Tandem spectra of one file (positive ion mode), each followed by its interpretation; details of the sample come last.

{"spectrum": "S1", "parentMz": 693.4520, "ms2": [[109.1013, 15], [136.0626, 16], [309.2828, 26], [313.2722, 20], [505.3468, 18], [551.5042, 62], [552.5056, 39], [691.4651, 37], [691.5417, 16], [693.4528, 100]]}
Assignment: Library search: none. Formula: undetermined. Small ions: 109.1013 C8H13+. Elutes at 9.6 min.

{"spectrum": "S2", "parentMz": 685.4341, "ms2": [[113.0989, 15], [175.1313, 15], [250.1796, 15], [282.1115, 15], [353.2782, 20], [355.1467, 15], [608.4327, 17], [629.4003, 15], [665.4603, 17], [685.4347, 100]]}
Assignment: The ion is C42H63NaO4P+. Another ion of the same compound would help confirm this. Elutes at 9.0 min.

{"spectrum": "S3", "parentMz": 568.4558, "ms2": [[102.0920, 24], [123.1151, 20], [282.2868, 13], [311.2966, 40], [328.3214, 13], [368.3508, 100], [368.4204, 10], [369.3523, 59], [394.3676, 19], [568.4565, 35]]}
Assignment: C33H62NO6+; most likely C33H61NO6 as [M+H]+. No structure assigned. This scan alone may not settle the call. Elutes at 8.5 min.
Structure candidates for C33H61NO6 [M+H]+, most likely first: CCCCCCCCCCCCCCCCCC(=O)OCCN1C(C)(C)CC(OC(=O)CCC(=O)O)CC1(C)C (in silico): 0.18; none of these: 0.82

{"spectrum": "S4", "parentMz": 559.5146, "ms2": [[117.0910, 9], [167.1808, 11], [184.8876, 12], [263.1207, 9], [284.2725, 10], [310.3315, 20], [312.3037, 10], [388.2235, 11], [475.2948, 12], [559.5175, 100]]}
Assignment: Best ion formula, uncertain: C34H68N2NaO2+. Another ion of the same compound would help confirm this. Elutes at 10.4 min.

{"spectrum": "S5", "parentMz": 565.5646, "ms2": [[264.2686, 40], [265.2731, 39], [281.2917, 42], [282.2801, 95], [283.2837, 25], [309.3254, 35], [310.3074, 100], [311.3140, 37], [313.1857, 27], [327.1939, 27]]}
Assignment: Best ion formula, uncertain: C36H73N2O2+. This scan alone may not settle the call. Some main peaks are unassigned, so the spectrum may be mixed. Elutes at 11.3 min.

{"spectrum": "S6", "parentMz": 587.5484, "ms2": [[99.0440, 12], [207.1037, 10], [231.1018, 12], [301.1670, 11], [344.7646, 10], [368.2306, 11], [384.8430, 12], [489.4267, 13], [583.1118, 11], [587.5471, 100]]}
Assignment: The ion is C36H72N2NaO2+. Another ion of the same compound would help confirm this. Elutes at 10.2 min.

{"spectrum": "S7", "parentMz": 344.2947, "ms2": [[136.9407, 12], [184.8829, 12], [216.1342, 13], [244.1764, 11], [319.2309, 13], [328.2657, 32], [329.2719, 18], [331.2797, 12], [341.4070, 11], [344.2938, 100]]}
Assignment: Best ion formula, uncertain: C23H38NO+. This scan alone may not settle the call. Elutes at 10.3 min.

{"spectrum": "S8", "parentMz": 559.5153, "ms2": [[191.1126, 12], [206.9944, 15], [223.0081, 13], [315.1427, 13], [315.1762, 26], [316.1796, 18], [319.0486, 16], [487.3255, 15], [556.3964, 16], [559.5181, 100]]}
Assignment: Best ion formula, uncertain: C34H68N2NaO2+. Another ion of the same compound would help confirm this. Some main peaks are unassigned, so the spectrum may be mixed. Elutes at 11.0 min.

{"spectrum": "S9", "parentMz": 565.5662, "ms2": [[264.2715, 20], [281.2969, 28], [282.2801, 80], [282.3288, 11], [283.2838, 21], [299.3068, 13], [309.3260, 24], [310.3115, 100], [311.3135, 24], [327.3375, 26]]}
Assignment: Peaks explained: 310.3115 C20H40NO+, 282.2801 C18H36NO+. [M+H]+ of C36H72N2O2; a weak lead is N-[2-(hexadecanoylamino)ethyl]octadecanamide, CCCCCCCCCCCCCCCCCC(=O)NCCNC(=O)CCCCCCCCCCCCCCC or something close to it. Elutes at 10.1 min.
Structure candidates for C36H72N2O2 [M+H]+, most likely first: N-[2-(hexadecanoylamino)ethyl]octadecanamide, CCCCCCCCCCCCCCCCCC(=O)NCCNC(=O)CCCCCCCCCCCCCCC: 0.70; none of these: 0.30

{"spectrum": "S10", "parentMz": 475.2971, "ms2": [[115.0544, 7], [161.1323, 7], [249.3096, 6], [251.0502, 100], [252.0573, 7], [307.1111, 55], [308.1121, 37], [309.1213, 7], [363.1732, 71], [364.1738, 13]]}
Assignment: Peaks explained: 363.1732 C20H28O4P+, 307.1111 C16H20O4P+, 161.1323 C12H17+, 115.0544 C9H7+. The ion is C28H44O4P+. Elutes at 8.2 min.

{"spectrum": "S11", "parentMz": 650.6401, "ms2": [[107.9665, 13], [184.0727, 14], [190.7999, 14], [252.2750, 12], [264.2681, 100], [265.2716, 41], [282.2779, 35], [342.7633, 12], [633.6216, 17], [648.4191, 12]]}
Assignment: Tentatively the lipid Cer 42:1;O2 (C42H83NO3, [M+H]+). Elutes at 9.3 min.

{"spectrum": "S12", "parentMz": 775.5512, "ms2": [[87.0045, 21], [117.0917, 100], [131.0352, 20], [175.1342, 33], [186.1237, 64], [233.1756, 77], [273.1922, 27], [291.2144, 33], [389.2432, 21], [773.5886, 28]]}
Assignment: Fragment formulas: 291.2144 C15H31O5+, 233.1756 C12H25O4+, 175.1342 C9H19O3+, 117.0917 C6H13O2+. Best ion formula, uncertain: C42H80O10P+. Elutes at 9.8 min.

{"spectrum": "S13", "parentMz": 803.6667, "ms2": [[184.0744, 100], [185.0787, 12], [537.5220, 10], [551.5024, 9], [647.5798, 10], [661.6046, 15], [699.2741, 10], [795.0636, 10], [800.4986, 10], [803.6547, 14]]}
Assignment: Best ion formula, uncertain: C45H92N2O7P+. Elutes at 8.7 min.

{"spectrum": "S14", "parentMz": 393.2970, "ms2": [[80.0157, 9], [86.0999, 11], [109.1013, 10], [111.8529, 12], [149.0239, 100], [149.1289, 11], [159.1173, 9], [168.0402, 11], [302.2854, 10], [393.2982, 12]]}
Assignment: Best ion formula, uncertain: C22H42NaO4+. This scan alone may not settle the call. Elutes at 9.8 min.

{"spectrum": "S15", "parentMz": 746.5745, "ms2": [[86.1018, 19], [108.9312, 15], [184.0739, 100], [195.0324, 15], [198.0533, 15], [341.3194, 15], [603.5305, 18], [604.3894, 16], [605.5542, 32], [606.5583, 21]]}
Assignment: Fragments: 605.5542 C39H73O4+, 184.0739 C5H15NO4P+. Best ion formula, uncertain: C41H81NO8P+. Class: Glycerophospholipids. Elutes at 8.3 min.

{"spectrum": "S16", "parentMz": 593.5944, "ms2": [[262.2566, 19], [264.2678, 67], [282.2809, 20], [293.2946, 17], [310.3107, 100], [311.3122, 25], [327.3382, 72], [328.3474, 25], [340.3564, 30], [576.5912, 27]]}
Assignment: Best ion formula, uncertain: C38H77N2O2+. This scan alone may not settle the call. Elutes at 10.1 min.
Structure candidates for C38H76N2O2 [M+H]+, most likely first: CCCCCCCCCCCCCCCCCC(=O)NCCNC(=O)CCCCCCCCCCCCCCCCC: 0.27; CC(C)CCCCCCCCCCCCCCC(=O)NCCNC(=O)CCCCCCCCCCCCCCC(C)C: 0.04; none of these: 0.69

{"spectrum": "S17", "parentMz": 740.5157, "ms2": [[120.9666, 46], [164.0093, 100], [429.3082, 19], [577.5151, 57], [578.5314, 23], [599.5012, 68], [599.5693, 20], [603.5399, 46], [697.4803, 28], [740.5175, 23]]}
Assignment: Best ion formula, uncertain: C39H76NNaO8P+. This scan alone may not settle the call. Elutes at 10.1 min.

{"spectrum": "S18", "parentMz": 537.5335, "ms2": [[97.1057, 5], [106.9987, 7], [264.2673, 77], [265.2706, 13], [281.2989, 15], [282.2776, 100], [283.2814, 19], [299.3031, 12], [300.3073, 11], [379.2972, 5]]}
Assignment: C34H69N2O2+; most likely C34H68N2O2 as [M+H]+. No structure assigned. This scan alone may not settle the call. Elutes at 11.0 min.
Structure candidates for C34H68N2O2 [M+H]+, most likely first: N-[2-(hexadecanoylamino)ethyl]hexadecanamide, CCCCCCCCCCCCCCCC(=O)NCCNC(=O)CCCCCCCCCCCCCCC: 0.28; 2-hexyl-N-[2-(2-hexyldecanoylamino)ethyl]decanamide, CCCCCCCCC(CCCCCC)C(=O)NCCNC(=O)C(CCCCCC)CCCCCCCC: 0.04; none of these: 0.68

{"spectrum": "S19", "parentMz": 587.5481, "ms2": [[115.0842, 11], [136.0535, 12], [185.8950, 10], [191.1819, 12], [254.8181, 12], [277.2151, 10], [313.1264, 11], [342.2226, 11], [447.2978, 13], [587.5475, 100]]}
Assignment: Best ion formula, uncertain: C36H72N2NaO2+. Another ion of the same compound would help confirm this. Elutes at 10.7 min.

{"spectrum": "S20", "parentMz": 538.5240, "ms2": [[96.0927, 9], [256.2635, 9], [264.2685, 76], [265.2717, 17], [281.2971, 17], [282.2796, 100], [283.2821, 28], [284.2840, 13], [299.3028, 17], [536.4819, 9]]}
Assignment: Peaks explained: 282.2796 C18H36NO+, 264.2685 C18H34N+. Tentatively the lipid Cer 34:1;O2 (C34H67NO3, [M+H]+). Elutes at 11.0 min.

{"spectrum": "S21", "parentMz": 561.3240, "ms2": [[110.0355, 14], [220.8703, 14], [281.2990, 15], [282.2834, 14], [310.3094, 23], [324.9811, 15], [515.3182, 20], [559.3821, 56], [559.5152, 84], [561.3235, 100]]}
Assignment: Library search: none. Formula: undetermined. Losses from the precursor: CH2O2 to 515.3182. Elutes at 11.1 min.

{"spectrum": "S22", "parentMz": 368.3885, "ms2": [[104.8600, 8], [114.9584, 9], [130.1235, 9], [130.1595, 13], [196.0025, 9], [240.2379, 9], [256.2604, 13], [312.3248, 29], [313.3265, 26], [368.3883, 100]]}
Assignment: Assigned ions: 312.3248 C20H42NO+, 130.1595 C8H20N+, 130.1235 C7H16NO+. Best ion formula, uncertain: C24H50NO+. Elutes at 11.0 min.

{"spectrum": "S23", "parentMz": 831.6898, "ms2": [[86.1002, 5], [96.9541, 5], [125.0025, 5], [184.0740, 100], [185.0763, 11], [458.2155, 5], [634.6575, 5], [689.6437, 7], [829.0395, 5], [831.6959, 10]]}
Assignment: Best ion formula, uncertain: C47H96N2O7P+. This scan alone may not settle the call. Elutes at 8.3 min.

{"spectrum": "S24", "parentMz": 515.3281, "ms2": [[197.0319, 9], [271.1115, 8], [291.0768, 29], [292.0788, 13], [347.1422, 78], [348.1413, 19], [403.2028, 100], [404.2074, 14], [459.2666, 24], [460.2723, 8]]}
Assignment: Main product ions: 459.2666 C27H40O4P+, 403.2028 C23H32O4P+, 347.1422 C19H24O4P+, 291.0768 C15H16O4P+. C31H48O4P+; most likely C31H47O4P as [M+H]+. No structure assigned. Elutes at 9.6 min.
Structure candidates for C31H47O4P [M+H]+, most likely first: CC(=O)CP(=O)(Oc1ccc(C(C)(C)C)cc1C(C)(C)C)Oc1ccc(C(C)(C)C)cc1C(C)(C)C (in silico): 0.06; CC(C)(C)c1cc2c(c(C(C)(C)C)c1)OP(=O)(O)Oc1c(cc(C(C)(C)C)cc1C(C)(C)C)CCC2: 0.06; none of these: 0.88

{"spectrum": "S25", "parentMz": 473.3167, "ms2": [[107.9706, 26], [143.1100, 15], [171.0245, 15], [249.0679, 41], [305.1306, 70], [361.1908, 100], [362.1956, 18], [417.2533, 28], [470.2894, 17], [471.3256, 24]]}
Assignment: C29H46O3P+; most likely C29H45O3P as [M+H]+. No structure assigned. Class: Benzene and substituted derivatives. This scan alone may not settle the call. Elutes at 9.8 min.
Structure candidates for C29H45O3P [M+H]+, most likely first: CC(C)(C)c1ccc(OP(C)(=O)Oc2ccc(C(C)(C)C)cc2C(C)(C)C)c(C(C)(C)C)c1: 0.22; bis(2,4-ditert-butylphenyl) methyl phosphite, COP(Oc1ccc(C(C)(C)C)cc1C(C)(C)C)Oc1ccc(C(C)(C)C)cc1C(C)(C)C: 0.12; Cc1cc(C(C)(C)C)c(OP(O)Oc2ccc(C(C)(C)C)cc2C(C)(C)C)c(C(C)(C)C)c1: 0.10; none of these: 0.56

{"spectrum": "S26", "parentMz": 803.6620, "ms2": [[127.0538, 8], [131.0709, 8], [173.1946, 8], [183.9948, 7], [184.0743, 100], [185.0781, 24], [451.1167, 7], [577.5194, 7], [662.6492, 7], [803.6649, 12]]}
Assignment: Fragments: 131.0709 C6H11O3+, 127.0538 C10H7+. Best ion formula, uncertain: C45H92N2O7P+. Elutes at 9.3 min.

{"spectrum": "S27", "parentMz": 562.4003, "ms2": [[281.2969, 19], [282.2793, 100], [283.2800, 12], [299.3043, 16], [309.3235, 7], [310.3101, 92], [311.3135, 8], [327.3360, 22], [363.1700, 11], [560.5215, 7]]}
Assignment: Fragments: 363.1700 C20H28O4P+, 310.3101 C20H40NO+, 282.2793 C18H36NO+. Best ion formula, uncertain: C33H57NO4P+. Elutes at 10.4 min.
Structure candidates for C33H53O4P [M+NH4]+, most likely first: bis(2,4-ditert-butylphenyl) pentyl phosphate, CCCCCOP(=O)(Oc1ccc(C(C)(C)C)cc1C(C)(C)C)Oc1ccc(C(C)(C)C)cc1C(C)(C)C: 0.12; none of these: 0.88

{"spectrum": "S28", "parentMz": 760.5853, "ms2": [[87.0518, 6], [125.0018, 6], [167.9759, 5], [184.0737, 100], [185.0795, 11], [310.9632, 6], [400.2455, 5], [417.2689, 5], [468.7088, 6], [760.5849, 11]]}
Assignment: Probably PC 34:1, C42H82NO8P, as [M+H]+. Elutes at 10.8 min.

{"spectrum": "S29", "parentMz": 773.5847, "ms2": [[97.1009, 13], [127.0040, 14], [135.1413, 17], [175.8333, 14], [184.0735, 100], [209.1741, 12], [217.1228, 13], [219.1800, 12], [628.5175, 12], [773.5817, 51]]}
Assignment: Best ion formula, uncertain: C42H82N2O8P+. This scan alone may not settle the call. Elutes at 9.0 min.

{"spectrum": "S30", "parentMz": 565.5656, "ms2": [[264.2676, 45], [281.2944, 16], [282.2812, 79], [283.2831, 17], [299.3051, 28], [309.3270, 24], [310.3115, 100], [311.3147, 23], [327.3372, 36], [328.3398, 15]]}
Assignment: Assigned ions: 327.3372 C20H43N2O+, 310.3115 C20H40NO+, 282.2812 C18H36NO+, 264.2676 C18H34N+. [M+H]+ of C36H72N2O2; a weak lead is N-[2-(hexadecanoylamino)ethyl]octadecanamide, CCCCCCCCCCCCCCCCCC(=O)NCCNC(=O)CCCCCCCCCCCCCCC or something close to it. Elutes at 10.8 min.
Structure candidates for C36H72N2O2 [M+H]+, most likely first: N-[2-(hexadecanoylamino)ethyl]octadecanamide, CCCCCCCCCCCCCCCCCC(=O)NCCNC(=O)CCCCCCCCCCCCCCC: 0.68; none of these: 0.32

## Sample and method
Instrument: maXis
Run type: blank
Study: CF Strains ASM Media
